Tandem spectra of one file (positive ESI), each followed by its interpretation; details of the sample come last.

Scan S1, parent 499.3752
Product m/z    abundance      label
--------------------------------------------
499.3782       47             C30H52NaO4+ (precursor)
468.3540       40
467.3506       100            C29H48NaO3+ (CH4O lost)
177.0758       5
What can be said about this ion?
Best ion formula, uncertain: C30H52NaO4+. Class: Steroids and steroid derivatives. It comes off at 404 s.

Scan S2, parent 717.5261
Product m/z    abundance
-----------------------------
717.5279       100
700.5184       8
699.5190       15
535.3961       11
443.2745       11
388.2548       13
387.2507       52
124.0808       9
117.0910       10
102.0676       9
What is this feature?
No formula scored well. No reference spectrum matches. It comes off at 407 s.

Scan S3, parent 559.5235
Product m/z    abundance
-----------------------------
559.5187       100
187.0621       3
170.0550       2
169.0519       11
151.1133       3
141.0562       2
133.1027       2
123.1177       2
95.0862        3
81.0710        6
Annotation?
Small ions: 123.1177 C9H15+, 95.0862 C7H11+. No formula scored well. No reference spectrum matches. It comes off at 407 s.

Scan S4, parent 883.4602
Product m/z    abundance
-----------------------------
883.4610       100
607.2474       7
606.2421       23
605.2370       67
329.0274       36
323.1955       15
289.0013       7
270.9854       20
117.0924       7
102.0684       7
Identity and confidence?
No formula scored well. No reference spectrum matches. It comes off at 405 s.

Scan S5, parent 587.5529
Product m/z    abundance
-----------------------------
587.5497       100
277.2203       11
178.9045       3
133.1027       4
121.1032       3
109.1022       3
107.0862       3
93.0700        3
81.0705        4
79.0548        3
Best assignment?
Small ions: 107.0862 C8H11+, 93.0700 C7H9+, 81.0705 C6H9+, 79.0548 C6H7+. No formula scored well. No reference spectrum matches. It comes off at 408 s.

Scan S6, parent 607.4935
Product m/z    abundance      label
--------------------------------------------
590.4845       27
589.4821       68             C37H65O5+ (H2O lost)
547.2717       28
313.2737       66             C19H37O3+
277.2155       100            C18H29O2+
179.1430       81             C12H19O+
135.1172       28             C10H15+
95.0857        35             C7H11+
93.0700        37             C7H9+
81.0701        45             C6H9+
Identity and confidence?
Best ion formula, uncertain: C37H67O6+. It comes off at 406 s.

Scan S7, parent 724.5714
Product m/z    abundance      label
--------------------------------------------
545.5146       7
544.5086       14             C36H66NO2+
280.2641       7              C18H34NO+
263.2563       22
262.2527       100            C18H32N+
250.2526       8              C17H32N+
121.1013       5
94.0650        6              C6H8N+
93.0698        5              C7H9+
81.0700        6              C6H9+
Annotation?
Likely the lipid HexCer 36:3;O2 (C42H77NO8, [M+H]+). It comes off at 407 s.

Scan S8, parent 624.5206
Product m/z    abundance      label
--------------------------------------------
589.4830       34             C37H65O5+ (H2O + NH3 lost)
351.2536       22             C21H35O4+
347.1589       25
313.2732       100            C19H37O3+
277.2166       35             C18H29O2+
259.2053       24             C18H27O+
107.0855       23             C8H11+
95.0856        37             C7H11+
93.0701        28             C7H9+
81.0701        39             C6H9+
What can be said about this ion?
Best ion formula, uncertain: C37H70NO6+. It comes off at 407 s.

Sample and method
Species: Zea mays with Bacillus subtilis
Instrument: Q-Exactive
Preparation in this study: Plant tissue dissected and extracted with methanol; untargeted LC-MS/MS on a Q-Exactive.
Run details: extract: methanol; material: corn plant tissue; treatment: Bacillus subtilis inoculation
Dataset: Corn-Bacillus Interaction V
